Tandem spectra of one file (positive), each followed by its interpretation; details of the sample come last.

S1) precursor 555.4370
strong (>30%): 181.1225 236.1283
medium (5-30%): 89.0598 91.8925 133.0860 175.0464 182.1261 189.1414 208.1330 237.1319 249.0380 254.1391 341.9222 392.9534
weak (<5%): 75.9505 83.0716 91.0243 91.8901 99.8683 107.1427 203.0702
Low-mass fragments fit 133.0860 C6H13O3+, 89.0598 C4H9O2+. Often a marker: 89.0598 (polyethylene glycol unit); isomers are possible. No formula scored well. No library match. Elutes at 432 s.

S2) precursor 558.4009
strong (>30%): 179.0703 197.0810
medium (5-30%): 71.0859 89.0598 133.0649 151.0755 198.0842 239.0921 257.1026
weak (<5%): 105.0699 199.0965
Likely formula C30H52O8 ([M+NH4]+, ion C30H56NO8+). Estimated probability 0.84. Elutes at 432 s.
Peaks:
- 71.0859 C5H11+
- 105.0699 C8H9+
- 133.0649 C9H9O+
- 151.0755 C9H11O2+
- 179.0703 C10H11O3+
- 197.0810 C10H13O4+
- 199.0965 C10H15O4+
- 239.0921 C12H15O5+
- 257.1026 C12H17O6+

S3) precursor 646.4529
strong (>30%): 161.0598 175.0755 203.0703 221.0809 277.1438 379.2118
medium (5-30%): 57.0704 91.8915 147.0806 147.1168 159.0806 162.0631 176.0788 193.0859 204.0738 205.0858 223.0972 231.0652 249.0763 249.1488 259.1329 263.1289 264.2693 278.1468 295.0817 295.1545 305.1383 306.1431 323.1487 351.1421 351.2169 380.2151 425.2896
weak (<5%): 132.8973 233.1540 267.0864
Low-mass fragments fit 147.1168 C11H15+, 57.0704 C4H9+. No formula scored well. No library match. Elutes at 432 s.

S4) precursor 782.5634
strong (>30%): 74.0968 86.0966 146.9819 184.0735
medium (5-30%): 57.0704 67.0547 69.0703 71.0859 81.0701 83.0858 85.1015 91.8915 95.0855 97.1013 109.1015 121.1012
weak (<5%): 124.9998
Low-mass fragments fit 121.1012 C9H13+, 109.1015 C8H13+, 97.1013 C7H13+, 95.0855 C7H11+, 86.0966 C5H12N+, 85.1015 C6H13+, 83.0858 C6H11+, 81.0701 C6H9+, 74.0968 C4H12N+, 71.0859 C5H11+, 69.0703 C5H9+, 67.0547 C5H7+, 57.0704 C4H9+. No formula scored well. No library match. Elutes at 433 s.

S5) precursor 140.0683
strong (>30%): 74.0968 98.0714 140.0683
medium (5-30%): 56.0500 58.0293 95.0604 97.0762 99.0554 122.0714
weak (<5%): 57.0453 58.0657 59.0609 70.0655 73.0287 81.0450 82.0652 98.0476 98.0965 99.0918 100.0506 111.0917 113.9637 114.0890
Ion formula C5H11NNaO2+; adduct and structure open. Another ion of the same compound would help confirm this. Elutes at 436 s.

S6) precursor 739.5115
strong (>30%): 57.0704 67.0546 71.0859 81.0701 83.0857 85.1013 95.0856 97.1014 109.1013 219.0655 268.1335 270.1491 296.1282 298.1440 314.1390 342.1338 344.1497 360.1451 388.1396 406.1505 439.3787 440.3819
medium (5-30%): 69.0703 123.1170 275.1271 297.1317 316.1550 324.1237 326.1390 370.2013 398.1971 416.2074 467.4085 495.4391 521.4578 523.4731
Low-mass fragments fit 123.1170 C9H15+, 109.1013 C8H13+, 97.1014 C7H13+, 95.0856 C7H11+, 85.1013 C6H13+, 83.0857 C6H11+, 81.0701 C6H9+, 71.0859 C5H11+, 69.0703 C5H9+, 67.0546 C5H7+, 57.0704 C4H9+. Ranked ion formulas (unconfirmed): C40H71N2O10+, score 0.49. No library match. Elutes at 436 s.

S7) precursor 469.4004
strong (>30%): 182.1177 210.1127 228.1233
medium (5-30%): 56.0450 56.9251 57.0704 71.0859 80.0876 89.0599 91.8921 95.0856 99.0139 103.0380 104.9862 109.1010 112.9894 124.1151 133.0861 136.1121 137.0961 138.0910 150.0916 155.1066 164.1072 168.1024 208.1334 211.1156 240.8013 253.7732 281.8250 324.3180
Low-mass fragments fit 168.1024 C9H14NO2+, 164.1072 C10H14NO+, 155.1066 C9H15O2+, 150.0916 C9H12NO+, 138.0910 C8H12NO+, 137.0961 C9H13O+, 136.1121 C9H14N+, 133.0861 C6H13O3+, 109.1010 C8H13+, 95.0856 C7H11+, 89.0599 C4H9O2+, 71.0859 C5H11+, 57.0704 C4H9+. Often a marker: 89.0599 (polyethylene glycol unit); isomers are possible. No formula scored well. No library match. Elutes at 438 s.

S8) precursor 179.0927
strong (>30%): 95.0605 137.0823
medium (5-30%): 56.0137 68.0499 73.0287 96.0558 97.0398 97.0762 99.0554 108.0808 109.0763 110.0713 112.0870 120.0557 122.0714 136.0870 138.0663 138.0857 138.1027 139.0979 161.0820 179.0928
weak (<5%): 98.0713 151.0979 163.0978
Likely formula C8H10N4O ([M+H]+, ion C8H11N4O+). Estimated probability 0.80. Elutes at 439 s.
Peaks:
- 56.0137 C2H2NO+
- 68.0499 C4H6N+
- 95.0605 C5H7N2+ (C3H4N2O lost)
- 96.0558 C4H6N3+ (C4H5NO lost)
- 97.0398 C4H5N2O+ (C4H6N2 lost)
- 97.0762 C5H9N2+ (C3H2N2O lost)
- 98.0713 C4H8N3+ (C4H3NO lost)
- 99.0554 C4H7N2O+ (C4H4N2 lost)
- 108.0808 C7H10N+ (CHN3O lost)
- 109.0763 C6H9N2+ (C2H2N2O lost)
- 110.0713 C5H8N3+ (C3H3NO lost)
- 112.0870 C5H10N3+ (C3HNO lost)
- 120.0557 C6H6N3+ (C2H5NO lost)
- 122.0714 C6H8N3+ (C2H3NO lost)
- 136.0870 C7H10N3+ (HNCO lost)
- 137.0823 C6H9N4+ (C2H2O lost)
- 138.0663 C6H8N3O+ (C2H3N lost)
- 151.0979 C7H11N4+ (CO lost)
- 161.0820 C8H9N4+ (H2O lost)
- 179.0928 precursor
Chance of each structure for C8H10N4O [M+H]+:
- N-[(Z)-1-pyrazin-2-ylethylideneamino]acetamide, CC(=O)NN=C(C)c1cnccn1: 10%
- not listed: 90%

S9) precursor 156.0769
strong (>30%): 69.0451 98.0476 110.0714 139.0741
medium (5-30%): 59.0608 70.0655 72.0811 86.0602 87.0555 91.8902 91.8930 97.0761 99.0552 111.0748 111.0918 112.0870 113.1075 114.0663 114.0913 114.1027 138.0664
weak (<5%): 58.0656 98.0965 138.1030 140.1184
Likely histidine, NC(Cc1c[nH]cn1)C(=O)O (C6H9N3O2, [M+H]+). Estimated probability 0.76. Elutes at 439 s.
Peaks:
- 58.0656 C3H8N+ (C3H2N2O2 lost)
- 59.0608 C2H7N2+ (C4H3NO2 lost)
- 69.0451 C3H5N2+ (C3H5NO2 lost)
- 70.0655 C4H8N+ (C2H2N2O2 lost)
- 72.0811 C4H10N+ (C2N2O2 lost)
- 86.0602 C4H8NO+ (C2H2N2O lost)
- 87.0555 C3H7N2O+ (C3H3NO lost)
- 97.0761 C5H9N2+ (CHNO2 lost)
- 99.0552 C4H7N2O+ (C2H3NO lost)
- 110.0714 C5H8N3+ histidine immonium
- 112.0870 C5H10N3+ (CO2 lost)
- 114.0663 C4H8N3O+ (C2H2O lost)
- 138.0664 C6H8N3O+ (H2O lost)
- 139.0741 C6H9N3O+•
Chance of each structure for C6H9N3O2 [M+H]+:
- histidine, NC(Cc1c[nH]cn1)C(=O)O: 76%
- not listed: 24%

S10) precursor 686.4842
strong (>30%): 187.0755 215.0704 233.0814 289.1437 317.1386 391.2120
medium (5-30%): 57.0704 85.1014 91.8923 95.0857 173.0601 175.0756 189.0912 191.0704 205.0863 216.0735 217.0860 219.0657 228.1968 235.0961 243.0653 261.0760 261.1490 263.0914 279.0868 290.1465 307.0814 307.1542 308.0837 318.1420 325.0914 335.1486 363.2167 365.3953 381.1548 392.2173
Best ion formula, uncertain: C37H68NO10+. This scan alone may not settle the call. Estimated probability 0.72. Elutes at 439 s.
Peaks:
- 57.0704 C4H9+
- 85.1014 C6H13+
- 95.0857 C7H11+
- 173.0601 C11H9O2+
- 175.0756 C11H11O2+
- 187.0755 C12H11O2+
- 189.0912 C12H13O2+
- 191.0704 C11H11O3+
- 205.0863 C12H13O3+
- 215.0704 C13H11O3+
- 217.0860 C13H13O3+
- 219.0657 C12H11O4+
- 228.1968 C13H26NO2+
- 233.0814 C13H13O4+
- 235.0961 C13H15O4+
- 243.0653 C14H11O4+
- 261.0760 C14H13O5+
- 261.1490 C16H21O3+
- 263.0914 C14H15O5+
- 279.0868 C14H15O6+
- 289.1437 C17H21O4+
- 307.0814 C15H15O7+
- 307.1542 C17H23O5+
- 317.1386 C18H21O5+
- 325.0914 C15H17O8+
- 335.1486 C18H23O6+
- 363.2167 C21H31O5+

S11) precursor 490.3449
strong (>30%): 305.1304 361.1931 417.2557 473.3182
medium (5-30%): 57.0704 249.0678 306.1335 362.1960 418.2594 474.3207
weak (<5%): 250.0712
Best ion formula, uncertain: C29H49NO3P+. This scan alone may not settle the call. Estimated probability 0.77. Elutes at 439 s.
Peaks:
- 57.0704 C4H9+
- 249.0678 C13H14O3P+
- 305.1304 C17H22O3P+
- 361.1931 C21H30O3P+
- 417.2557 C25H38O3P+ (C4H11N lost)
- 473.3182 C29H46O3P+ (NH3 lost)
Chance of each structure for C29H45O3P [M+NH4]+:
- bis(2,4-ditert-butylphenyl) methyl phosphite, COP(Oc1ccc(C(C)(C)C)cc1C(C)(C)C)Oc1ccc(C(C)(C)C)cc1C(C)(C)C: 29%
- CC(C)(C)c1ccc(OP(C)(=O)Oc2ccc(C(C)(C)C)cc2C(C)(C)C)c(C(C)(C)C)c1: 8%
- not listed: 63%

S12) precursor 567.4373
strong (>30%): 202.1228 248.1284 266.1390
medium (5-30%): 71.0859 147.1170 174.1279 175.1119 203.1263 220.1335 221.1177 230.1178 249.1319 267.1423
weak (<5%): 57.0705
Best ion formula, uncertain: C32H59N2O6+. Estimated probability 0.66. Elutes at 440 s.
Peaks:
- 57.0705 C4H9+
- 71.0859 C5H11+
- 147.1170 C11H15+
- 174.1279 C12H16N+
- 175.1119 C12H15O+
- 202.1228 C13H16NO+
- 220.1335 C13H18NO2+
- 221.1177 C13H17O3+
- 230.1178 C14H16NO2+
- 248.1284 C14H18NO3+
- 266.1390 C14H20NO4+

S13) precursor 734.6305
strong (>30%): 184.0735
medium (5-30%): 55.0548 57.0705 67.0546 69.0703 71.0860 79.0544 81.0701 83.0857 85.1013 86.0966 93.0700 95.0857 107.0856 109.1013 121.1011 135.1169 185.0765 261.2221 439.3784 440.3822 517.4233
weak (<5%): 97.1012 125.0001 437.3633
Low-mass fragments fit 135.1169 C10H15+, 121.1011 C9H13+, 109.1013 C8H13+, 107.0856 C8H11+, 95.0857 C7H11+, 93.0700 C7H9+, 86.0966 C5H12N+, 85.1013 C6H13+, 83.0857 C6H11+, 81.0701 C6H9+, 79.0544 C6H7+, 71.0860 C5H11+, 69.0703 C5H9+, 67.0546 C5H7+, 57.0705 C4H9+, 55.0548 C4H7+. No formula scored well. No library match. Elutes at 441 s.

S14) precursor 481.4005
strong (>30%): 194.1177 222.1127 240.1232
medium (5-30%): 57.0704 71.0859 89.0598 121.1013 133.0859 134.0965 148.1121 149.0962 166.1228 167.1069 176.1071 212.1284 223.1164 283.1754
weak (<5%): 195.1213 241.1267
Likely formula C28H49NO4 ([M+NH4]+, ion C28H53N2O4+). Estimated probability 0.80. Elutes at 443 s.
Peaks:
- 57.0704 C4H9+
- 71.0859 C5H11+
- 121.1013 C9H13+
- 134.0965 C9H12N+
- 148.1121 C10H14N+
- 149.0962 C10H13O+
- 166.1228 C10H16NO+
- 167.1069 C10H15O2+
- 176.1071 C11H14NO+
- 194.1177 C11H16NO2+
- 212.1284 C11H18NO3+
- 222.1127 C12H16NO3+
- 240.1232 C12H18NO4+

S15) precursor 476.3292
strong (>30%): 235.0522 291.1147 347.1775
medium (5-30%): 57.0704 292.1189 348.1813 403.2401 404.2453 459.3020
[M+NH4]+ of C28H43O3P; best candidate, uncertain: bis(2,4-ditert-butylphenyl) hydrogen phosphite, CC(C)(C)c1ccc(OP(O)Oc2ccc(C(C)(C)C)cc2C(C)(C)C)c(C(C)(C)C)c1. Likely class: Benzene and substituted derivatives. Estimated probability 0.58. Elutes at 443 s.
Peaks:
- 57.0704 C4H9+
- 235.0522 C12H12O3P+
- 291.1147 C16H20O3P+
- 347.1775 C20H28O3P+
- 403.2401 C24H36O3P+ (C4H11N lost)
- 459.3020 C28H44O3P+ (NH3 lost)
Chance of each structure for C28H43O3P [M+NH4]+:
- bis(2,4-ditert-butylphenyl) hydrogen phosphite, CC(C)(C)c1ccc(OP(O)Oc2ccc(C(C)(C)C)cc2C(C)(C)C)c(C(C)(C)C)c1: 58%
- not listed: 42%

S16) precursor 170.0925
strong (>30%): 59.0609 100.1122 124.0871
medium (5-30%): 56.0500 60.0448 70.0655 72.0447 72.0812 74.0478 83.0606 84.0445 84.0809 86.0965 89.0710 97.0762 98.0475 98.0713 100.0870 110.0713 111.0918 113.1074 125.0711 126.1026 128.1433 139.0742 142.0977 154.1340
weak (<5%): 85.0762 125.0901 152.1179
Likely formula C7H11N3O2 ([M+H]+, ion C7H12N3O2+). Estimated probability 0.77. Elutes at 443 s.
Peaks:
- 56.0500 C3H6N+
- 59.0609 C2H7N2+
- 60.0448 C2H6NO+
- 70.0655 C4H8N+
- 72.0447 C3H6NO+ (C4H6N2O lost)
- 72.0812 C4H10N+ (C3H2N2O2 lost)
- 83.0606 C4H7N2+ (C3H5NO2 lost)
- 84.0445 C4H6NO+ (C3H6N2O lost)
- 84.0809 C5H10N+ (C2H2N2O2 lost)
- 85.0762 C4H9N2+ (C3H3NO2 lost)
- 86.0965 C5H12N+ (C2N2O2 lost)
- 89.0710 C3H9N2O+ (C4H3NO lost)
- 97.0762 C5H9N2+ (C2H3NO2 lost)
- 98.0713 C4H8N3+ (C3H4O2 lost)
- 100.0870 C4H10N3+ (C3H2O2 lost)
- 110.0713 C5H8N3+ (C2H4O2 lost)
- 111.0918 C6H11N2+ (CHNO2 lost)
- 124.0871 C6H10N3+ (CH2O2 lost)
- 125.0711 C6H9N2O+ (CH3NO lost)
- 126.1026 C6H12N3+ (CO2 lost)
- 142.0977 C6H12N3O+ (CO lost)
Chance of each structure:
- 1-Methyl-L-histidine, Cn1cnc(CC(N)C(=O)O)c1 as [M+H]+: 6%
- 3-methylhistidine, C[n+]1c[nH]cc1CC(N)C(=O)O as [M+H]+: 6%
- 2-(1H-imidazol-5-ylmethylamino)propanoic acid, CC(NCc1cnc[nH]1)C(=O)O as [M+H]+: 4%
- not listed: 84%

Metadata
Organism or sample type: Homo sapiens
Instrument: Q Exactive
Material: human milk
Keywords: Human milk, Breastmilk
Repository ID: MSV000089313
